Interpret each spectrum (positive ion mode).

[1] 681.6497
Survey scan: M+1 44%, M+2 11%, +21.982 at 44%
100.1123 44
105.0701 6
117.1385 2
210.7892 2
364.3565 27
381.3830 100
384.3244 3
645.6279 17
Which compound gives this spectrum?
Ion formula C42H85N2O4+; adduct and structure open. Observed at 21.0 min. Energy setting: 30.

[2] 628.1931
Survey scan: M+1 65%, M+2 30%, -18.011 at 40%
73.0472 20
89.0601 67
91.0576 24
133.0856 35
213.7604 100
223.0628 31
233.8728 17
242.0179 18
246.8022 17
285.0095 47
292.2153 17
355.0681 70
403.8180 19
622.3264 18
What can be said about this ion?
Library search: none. Formula: undetermined. Fragments with one fitting formula: 133.0856 C6H13O3+, 89.0601 C4H9O2+. Often a marker: 133.0856 (polyethylene glycol unit), 89.0601 (polyethylene glycol unit); isomers are possible. Observed at 21.0 min. Energy setting: 30.

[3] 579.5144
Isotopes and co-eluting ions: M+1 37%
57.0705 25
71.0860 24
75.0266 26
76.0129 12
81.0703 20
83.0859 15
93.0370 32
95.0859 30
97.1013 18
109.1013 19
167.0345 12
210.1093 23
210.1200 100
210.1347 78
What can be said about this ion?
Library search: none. Formula: undetermined. Fragments with one fitting formula: 109.1013 C8H13+, 97.1013 C7H13+, 95.0859 C7H11+, 83.0859 C6H11+, 81.0703 C6H9+, 71.0860 C5H11+. Observed at 21.0 min. Energy setting: 30.

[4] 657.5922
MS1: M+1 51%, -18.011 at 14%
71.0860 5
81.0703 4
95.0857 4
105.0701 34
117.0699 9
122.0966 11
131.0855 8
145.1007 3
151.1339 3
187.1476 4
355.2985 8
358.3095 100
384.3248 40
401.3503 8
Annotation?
Best ion formula, uncertain: C42H77N2O3+. Observed at 21.0 min. Energy setting: 30.

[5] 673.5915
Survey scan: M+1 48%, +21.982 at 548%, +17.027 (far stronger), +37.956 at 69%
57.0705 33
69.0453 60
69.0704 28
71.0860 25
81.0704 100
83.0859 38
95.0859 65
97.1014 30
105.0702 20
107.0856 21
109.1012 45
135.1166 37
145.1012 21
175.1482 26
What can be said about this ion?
Best ion formula, uncertain: C47H77O2+. This ion alone may not settle the call. (p = 0.56). Observed at 21.0 min. Energy setting: 30.
Assigned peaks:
- 175.1482 C13H19+
- 145.1012 C11H13+
- 135.1166 C10H15+
- 109.1012 C8H13+
- 107.0856 C8H11+
- 105.0702 C8H9+
- 97.1014 C7H13+
- 95.0859 C7H11+
- 83.0859 C6H11+
- 81.0704 C6H9+
- 71.0860 C5H11+
- 69.0704 C5H9+
- 57.0705 C4H9+

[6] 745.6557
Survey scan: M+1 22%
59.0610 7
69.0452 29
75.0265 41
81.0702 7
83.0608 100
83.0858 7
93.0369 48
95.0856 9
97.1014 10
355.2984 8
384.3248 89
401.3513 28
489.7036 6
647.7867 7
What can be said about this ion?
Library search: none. Formula: undetermined. Fragments with one fitting formula: 97.1014 C7H13+, 95.0856 C7H11+, 83.0858 C6H11+, 83.0608 C4H7N2+, 81.0702 C6H9+, 69.0452 C3H5N2+. Observed at 21.0 min. Energy setting: 30.

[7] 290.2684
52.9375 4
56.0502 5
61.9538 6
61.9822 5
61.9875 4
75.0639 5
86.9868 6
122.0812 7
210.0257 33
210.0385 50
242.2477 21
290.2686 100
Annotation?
Best ion formula, uncertain: C16H36NO3+. A better scan would help confirm this. Observed at 21.0 min. Energy setting: 30.

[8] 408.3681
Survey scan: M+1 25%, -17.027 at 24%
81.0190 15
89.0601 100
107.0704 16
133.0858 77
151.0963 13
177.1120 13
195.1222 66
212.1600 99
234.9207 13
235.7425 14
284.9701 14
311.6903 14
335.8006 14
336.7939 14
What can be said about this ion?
[M+NH4]+ of C22H46O5; a weak lead is 2-[2-[2-(2-tetradecoxyethoxy)ethoxy]ethoxy]ethanol, CCCCCCCCCCCCCCOCCOCCOCCOCCO or something close to it. Likely class: Organooxygen compounds. A better scan would help confirm this. (p = 0.59). Observed at 21.0 min. Energy setting: 30.
Assigned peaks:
- 195.1222 C8H19O5+
- 151.0963 C6H15O4+
- 107.0704 C4H11O3+
- 81.0190 CH5O4+
Ranked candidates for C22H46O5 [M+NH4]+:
- 0.59 2-[2-[2-(2-tetradecoxyethoxy)ethoxy]ethoxy]ethanol, CCCCCCCCCCCCCCOCCOCCOCCOCCO
- 0.41 other

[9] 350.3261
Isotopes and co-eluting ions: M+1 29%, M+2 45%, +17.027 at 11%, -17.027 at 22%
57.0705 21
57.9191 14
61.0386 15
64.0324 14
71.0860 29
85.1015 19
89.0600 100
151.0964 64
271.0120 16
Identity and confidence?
[M+NH4]+ of C19H40O4; a weak lead is 2-[2-(2-tridecoxyethoxy)ethoxy]ethanol, CCCCCCCCCCCCCOCCOCCOCCO or something close to it. Likely class: Organooxygen compounds. (p = 0.52). Observed at 21.0 min. Energy setting: 30.
Assigned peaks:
- 151.0964 C6H15O4+
- 85.1015 C6H13+
- 71.0860 C5H11+
- 57.0705 C4H9+
Ranked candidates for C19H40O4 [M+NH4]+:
- 0.34 2-[2-(2-tridecoxyethoxy)ethoxy]ethanol, CCCCCCCCCCCCCOCCOCCOCCO
- 0.07 2-[2-[2-(11-methyldodecoxy)ethoxy]ethoxy]ethanol, CC(C)CCCCCCCCCCOCCOCCOCCO
- 0.59 other

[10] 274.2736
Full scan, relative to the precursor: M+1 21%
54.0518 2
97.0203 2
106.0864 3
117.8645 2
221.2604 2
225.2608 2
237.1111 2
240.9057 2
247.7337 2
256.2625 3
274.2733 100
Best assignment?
Ion formula C16H36NO2+; adduct and structure open. Observed at 21.1 min. Energy setting: 30.

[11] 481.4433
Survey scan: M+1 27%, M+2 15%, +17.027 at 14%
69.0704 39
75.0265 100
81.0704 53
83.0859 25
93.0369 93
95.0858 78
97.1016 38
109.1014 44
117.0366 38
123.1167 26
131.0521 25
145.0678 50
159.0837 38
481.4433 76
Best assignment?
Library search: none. Ranked ion formulas (unconfirmed): C31H61OS+, score 0.38. Fragments with one fitting formula: 123.1167 C9H15+, 109.1014 C8H13+, 97.1016 C7H13+, 95.0858 C7H11+, 83.0859 C6H11+, 81.0704 C6H9+, 69.0704 C5H9+. Observed at 21.1 min. Energy setting: 30.

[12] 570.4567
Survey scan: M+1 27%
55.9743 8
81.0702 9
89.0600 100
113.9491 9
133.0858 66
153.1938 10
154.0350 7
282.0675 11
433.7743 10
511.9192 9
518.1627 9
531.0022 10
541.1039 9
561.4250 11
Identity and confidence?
Likely formula C29H60O9 ([M+NH4]+, ion C29H64NO9+). Likely class: Organooxygen compounds. A better scan would help confirm this. (p = 0.90). Observed at 21.1 min. Energy setting: 30.
Assigned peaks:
- 154.0350 C3H8NO6+
- 133.0858 C6H13O3+
- 89.0600 C4H9O2+
- 81.0702 C6H9+
Ranked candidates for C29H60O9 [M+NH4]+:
- 0.23 CCCCCCCCCCCC(C)OCCOCCOCCOCCOCCOCCOCCOCCO
- 0.13 CCCCCCCCCCCCCOCCOCCOCCOCCOCCOCCOCCOCCO
- 0.03 CCCCCCCCCCC(CC)OCCOCCOCCOCCOCCOCCOCCOCCO (in silico)
- 0.03 CCCCCCC(CCCCCC)OCCOCCOCCOCCOCCOCCOCCOCCO (in silico)
- 0.58 other

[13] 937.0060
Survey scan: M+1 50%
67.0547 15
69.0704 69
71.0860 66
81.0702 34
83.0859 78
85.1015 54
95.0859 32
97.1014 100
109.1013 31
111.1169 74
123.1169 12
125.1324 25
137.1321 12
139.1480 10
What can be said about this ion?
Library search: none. Formula: undetermined. Fragments with one fitting formula: 139.1480 C10H19+, 125.1324 C9H17+, 123.1169 C9H15+, 111.1169 C8H15+, 109.1013 C8H13+, 97.1014 C7H13+, 95.0859 C7H11+, 85.1015 C6H13+, 83.0859 C6H11+, 81.0702 C6H9+, 71.0860 C5H11+, 69.0704 C5H9+, 67.0547 C5H7+. Observed at 21.1 min. Energy setting: 30.

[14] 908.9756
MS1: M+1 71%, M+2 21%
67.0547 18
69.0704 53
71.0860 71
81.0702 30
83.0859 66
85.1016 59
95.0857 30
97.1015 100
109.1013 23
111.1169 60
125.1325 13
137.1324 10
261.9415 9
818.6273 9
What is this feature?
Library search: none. Formula: undetermined. Fragments with one fitting formula: 137.1324 C10H17+, 125.1325 C9H17+, 111.1169 C8H15+, 109.1013 C8H13+, 97.1015 C7H13+, 95.0857 C7H11+, 85.1016 C6H13+, 83.0859 C6H11+, 81.0702 C6H9+, 71.0860 C5H11+, 69.0704 C5H9+, 67.0547 C5H7+. Observed at 21.1 min. Energy setting: 30.

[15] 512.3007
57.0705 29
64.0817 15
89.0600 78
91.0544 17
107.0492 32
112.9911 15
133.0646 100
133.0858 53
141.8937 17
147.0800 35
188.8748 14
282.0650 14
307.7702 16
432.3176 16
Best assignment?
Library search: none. Formula: undetermined. Fragments with one fitting formula: 133.0858 C6H13O3+, 133.0646 C9H9O+, 107.0492 C7H7O+, 91.0544 C7H7+, 89.0600 C4H9O2+. Often a marker: 133.0858 (polyethylene glycol unit), 91.0544 (benzyl or tropylium), 89.0600 (polyethylene glycol unit); isomers are possible. The spectrum may be mixed. Observed at 21.1 min. Energy setting: 30.

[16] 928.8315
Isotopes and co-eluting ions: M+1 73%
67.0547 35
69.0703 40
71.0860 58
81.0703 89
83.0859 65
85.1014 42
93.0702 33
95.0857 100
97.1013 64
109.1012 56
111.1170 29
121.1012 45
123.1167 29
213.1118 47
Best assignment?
Likely formula C59H106O6 ([M+NH4]+, ion C59H110NO6+). Likely class: Glycerolipids. (p = 0.99). Observed at 21.1 min. Energy setting: 30.
Assigned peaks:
- 213.1118 C11H17O4+
- 123.1167 C9H15+
- 121.1012 C9H13+
- 111.1170 C8H15+
- 109.1012 C8H13+
- 97.1013 C7H13+
- 95.0857 C7H11+
- 93.0702 C7H9+
- 85.1014 C6H13+
- 83.0859 C6H11+
- 81.0703 C6H9+
- 71.0860 C5H11+
- 69.0703 C5H9+
- 67.0547 C5H7+

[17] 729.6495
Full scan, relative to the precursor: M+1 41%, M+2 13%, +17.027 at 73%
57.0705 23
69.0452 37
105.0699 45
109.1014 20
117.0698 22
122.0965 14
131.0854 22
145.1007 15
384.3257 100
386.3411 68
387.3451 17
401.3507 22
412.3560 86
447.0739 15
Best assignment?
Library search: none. Ranked ion formulas (unconfirmed): C46H85N2O4+, score 0.70. Assuming C46H85N2O4+: fragments: 386.3411 C26H44NO+, 384.3257 C26H42NO+, 145.1007 C11H13+, 131.0854 C10H11+, 122.0965 C8H12N+, 117.0698 C9H9+, 109.1014 C8H13+, 105.0699 C8H9+, 69.0452 C3H5N2+, 57.0705 C4H9+. Observed at 21.1 min. Energy setting: 30.

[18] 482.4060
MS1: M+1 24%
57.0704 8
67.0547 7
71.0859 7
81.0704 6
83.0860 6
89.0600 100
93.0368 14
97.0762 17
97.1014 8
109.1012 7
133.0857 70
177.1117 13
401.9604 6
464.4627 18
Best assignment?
[M+NH4]+ of C25H52O7; a weak lead is CCCCCCCCCCCCCOCCOCCOCCOCCOCCOCCO or something close to it. Likely class: Organooxygen compounds. (p = 0.51). Observed at 21.1 min. Energy setting: 30.
Assigned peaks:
- 109.1012 C8H13+
- 97.1014 C7H13+
- 83.0860 C6H11+
- 81.0704 C6H9+
- 71.0859 C5H11+
- 67.0547 C5H7+
- 57.0704 C4H9+
Ranked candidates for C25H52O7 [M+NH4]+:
- 0.30 CCCCCCCCCCCCCOCCOCCOCCOCCOCCOCCO
- 0.04 CC(C)CCCCCCCCCCOCCOCCOCCOCCOCCOCCO
- 0.66 other

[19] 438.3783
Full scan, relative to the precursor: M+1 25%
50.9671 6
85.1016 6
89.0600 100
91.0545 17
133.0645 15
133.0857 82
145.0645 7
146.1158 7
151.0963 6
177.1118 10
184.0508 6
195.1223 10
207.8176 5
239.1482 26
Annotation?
Likely formula C23H48O6 ([M+NH4]+, ion C23H52NO6+). Likely class: Organooxygen compounds. (p = 0.87). Observed at 21.1 min. Energy setting: 30.
Assigned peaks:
- 239.1482 C10H23O6+
- 195.1223 C8H19O5+
- 151.0963 C6H15O4+
- 133.0645 C9H9O+
- 91.0545 C7H7+
- 85.1016 C6H13+
Ranked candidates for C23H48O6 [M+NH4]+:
- 0.13 2-[2-[2-[2-(2-tridecoxyethoxy)ethoxy]ethoxy]ethoxy]ethanol, CCCCCCCCCCCCCOCCOCCOCCOCCOCCO
- 0.08 CCCCCCCCCCCC(C)OCCOCCOCCOCCOCCO (in silico)
- 0.03 CCCCCCCC(CCCCC)OCCOCCOCCOCCOCCO
- 0.76 other

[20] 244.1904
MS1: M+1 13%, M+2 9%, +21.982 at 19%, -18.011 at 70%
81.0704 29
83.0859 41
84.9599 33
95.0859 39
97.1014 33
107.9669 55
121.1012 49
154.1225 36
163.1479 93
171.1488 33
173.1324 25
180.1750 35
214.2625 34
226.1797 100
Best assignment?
Likely formula C13H25NO3 ([M+H]+, ion C13H26NO3+). (p = 0.85). Observed at 21.1 min. Energy setting: 30.
Assigned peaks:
- 226.1797 C13H24NO2+ (loss of H2O)
- 180.1750 C12H22N+ (loss of CH2O2 + H2O)
- 173.1324 C13H17+ (loss of H9NO3)
- 163.1479 C12H19+ (loss of CH7NO3)
- 154.1225 C9H16NO+ (loss of C4H10O2)
- 121.1012 C9H13+
- 97.1014 C7H13+
- 95.0859 C7H11+
- 83.0859 C6H11+
- 81.0704 C6H9+
Ranked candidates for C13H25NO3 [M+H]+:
- 0.43 N-Undecanoylglycine, CCCCCCCCCCC(=O)NCC(=O)O
- 0.57 other

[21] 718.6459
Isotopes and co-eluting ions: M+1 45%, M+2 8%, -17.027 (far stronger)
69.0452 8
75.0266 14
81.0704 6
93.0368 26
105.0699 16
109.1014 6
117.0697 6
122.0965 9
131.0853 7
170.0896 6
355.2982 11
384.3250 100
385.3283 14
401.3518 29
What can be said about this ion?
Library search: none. Formula: undetermined. Fragments with one fitting formula: 131.0853 C10H11+, 122.0965 C8H12N+, 117.0697 C9H9+, 109.1014 C8H13+, 105.0699 C8H9+, 81.0704 C6H9+, 69.0452 C3H5N2+. Observed at 21.1 min. Energy setting: 30.

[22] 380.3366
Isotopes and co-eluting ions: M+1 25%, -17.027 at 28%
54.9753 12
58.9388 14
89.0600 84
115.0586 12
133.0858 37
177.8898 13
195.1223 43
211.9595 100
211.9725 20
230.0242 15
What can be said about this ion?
Ion formula C20H46NO5+; adduct and structure open. Some main peaks are unassigned, so the spectrum may be mixed. Observed at 21.1 min. Energy setting: 30.

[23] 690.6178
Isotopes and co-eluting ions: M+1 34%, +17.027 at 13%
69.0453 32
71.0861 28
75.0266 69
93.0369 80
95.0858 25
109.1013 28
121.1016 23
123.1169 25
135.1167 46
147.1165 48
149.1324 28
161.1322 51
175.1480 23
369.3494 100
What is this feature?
Best ion formula, uncertain: C47H80NO2+. Likely class: Steroids and steroid derivatives. (p = 0.81). Observed at 21.1 min. Energy setting: 30.
Assigned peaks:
- 175.1480 C13H19+
- 161.1322 C12H17+
- 149.1324 C11H17+
- 147.1165 C11H15+
- 135.1167 C10H15+
- 123.1169 C9H15+
- 121.1016 C9H13+
- 109.1013 C8H13+
- 95.0858 C7H11+
- 71.0861 C5H11+

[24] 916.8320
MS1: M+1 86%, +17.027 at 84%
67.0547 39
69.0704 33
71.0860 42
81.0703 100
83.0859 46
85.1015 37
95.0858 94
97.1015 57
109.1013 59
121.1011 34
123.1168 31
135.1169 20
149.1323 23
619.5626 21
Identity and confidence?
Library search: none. Formula: undetermined. Fragments with one fitting formula: 149.1323 C11H17+, 135.1169 C10H15+, 123.1168 C9H15+, 121.1011 C9H13+, 109.1013 C8H13+, 97.1015 C7H13+, 95.0858 C7H11+, 85.1015 C6H13+, 83.0859 C6H11+, 81.0703 C6H9+, 71.0860 C5H11+, 69.0704 C5H9+, 67.0547 C5H7+. Observed at 21.1 min. Energy setting: 30.

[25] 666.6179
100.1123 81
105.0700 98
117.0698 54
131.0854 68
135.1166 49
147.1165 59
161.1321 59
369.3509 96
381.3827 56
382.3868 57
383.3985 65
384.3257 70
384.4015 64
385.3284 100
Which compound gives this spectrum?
Best ion formula, uncertain: C45H80NO2+. Likely class: Steroids and steroid derivatives. (p = 0.90). Observed at 21.1 min. Energy setting: 30.
Assigned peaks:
- 384.3257 C26H42NO+
- 369.3509 C27H45+
- 161.1321 C12H17+
- 147.1165 C11H15+
- 135.1166 C10H15+
- 131.0854 C10H11+
- 117.0698 C9H9+
- 105.0700 C8H9+

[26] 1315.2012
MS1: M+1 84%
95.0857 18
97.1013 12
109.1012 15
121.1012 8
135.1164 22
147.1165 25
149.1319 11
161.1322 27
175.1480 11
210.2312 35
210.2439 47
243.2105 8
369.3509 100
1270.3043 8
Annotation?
Probably CE 18:2, C45H76O2, as [2M+NH4]+. This ion alone may not settle the call. (p = 0.84). Observed at 21.1 min. Energy setting: 30.
Assigned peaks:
- 369.3509 C27H45+
- 243.2105 C18H27+
- 175.1480 C13H19+
- 161.1322 C12H17+
- 149.1319 C11H17+
- 147.1165 C11H15+
- 135.1164 C10H15+
- 121.1012 C9H13+
- 109.1012 C8H13+
- 97.1013 C7H13+
- 95.0857 C7H11+

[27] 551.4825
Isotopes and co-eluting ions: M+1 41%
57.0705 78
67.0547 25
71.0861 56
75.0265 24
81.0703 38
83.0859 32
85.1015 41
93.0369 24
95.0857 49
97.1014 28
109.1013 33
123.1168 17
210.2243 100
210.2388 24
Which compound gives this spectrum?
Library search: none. Formula: undetermined. Fragments with one fitting formula: 123.1168 C9H15+, 109.1013 C8H13+, 97.1014 C7H13+, 95.0857 C7H11+, 85.1015 C6H13+, 83.0859 C6H11+, 81.0703 C6H9+, 71.0861 C5H11+, 67.0547 C5H7+. Observed at 21.1 min. Energy setting: 30.

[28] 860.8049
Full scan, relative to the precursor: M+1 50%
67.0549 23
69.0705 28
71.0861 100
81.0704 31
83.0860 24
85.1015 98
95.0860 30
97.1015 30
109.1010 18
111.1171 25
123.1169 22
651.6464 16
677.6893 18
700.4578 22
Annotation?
Best ion formula, uncertain: C55H106NO5+. This ion alone may not settle the call. (p = 0.75). Observed at 21.2 min. Energy setting: 30.
Assigned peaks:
- 123.1169 C9H15+
- 111.1171 C8H15+
- 109.1010 C8H13+
- 97.1015 C7H13+
- 95.0860 C7H11+
- 85.1015 C6H13+
- 83.0860 C6H11+
- 81.0704 C6H9+
- 71.0861 C5H11+
- 69.0705 C5H9+
- 67.0549 C5H7+

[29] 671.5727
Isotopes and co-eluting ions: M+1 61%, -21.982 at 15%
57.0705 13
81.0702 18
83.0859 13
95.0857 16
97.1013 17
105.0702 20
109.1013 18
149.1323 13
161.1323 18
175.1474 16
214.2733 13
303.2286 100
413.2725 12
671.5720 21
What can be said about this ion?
Best ion formula, uncertain: C45H76NaO2+. This ion alone may not settle the call. (p = 0.88). Observed at 21.2 min. Energy setting: 30.
Assigned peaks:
- 671.5720 C45H76NaO2+ (precursor)
- 175.1474 C13H19+
- 161.1323 C12H17+
- 149.1323 C11H17+
- 109.1013 C8H13+
- 105.0702 C8H9+
- 97.1013 C7H13+
- 95.0857 C7H11+
- 83.0859 C6H11+
- 81.0702 C6H9+
- 57.0705 C4H9+

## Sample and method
Mass spectrometer: Thermo Q Exactive HF-X Orbitrap
Method: reversed phase C30, polarity switching
Run type: pooled QC
Run details: material: Blood (plasma); chromatography: Reversed phase; Thermo Accucore C30 (150 x 2.1 mm, 2.6 µm); sec fraction: QC Pool; sample source: Plasma VLDL Fraction
Dataset: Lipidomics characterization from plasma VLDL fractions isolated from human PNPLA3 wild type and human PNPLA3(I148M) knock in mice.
